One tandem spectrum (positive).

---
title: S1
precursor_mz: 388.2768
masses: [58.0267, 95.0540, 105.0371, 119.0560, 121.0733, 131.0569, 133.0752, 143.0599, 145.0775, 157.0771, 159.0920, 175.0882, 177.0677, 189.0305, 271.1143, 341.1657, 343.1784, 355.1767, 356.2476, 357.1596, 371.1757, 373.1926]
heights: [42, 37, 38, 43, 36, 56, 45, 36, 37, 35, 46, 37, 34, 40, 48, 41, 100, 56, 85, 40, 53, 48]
Unknown. RT = 3.5 min

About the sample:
Organism: Sarcophyton glaucum
Instrument: maXis
Genotype: clade D
Material: soft coral tissue, dried
Method: C18 reverse phase, ESI positive, maXis
Extract: dichloromethane-methanol (1:1)
Latitude and longitude as deposited: 7.54 N, 134.47 E
Project: Sarcophyton coral samples from Palau
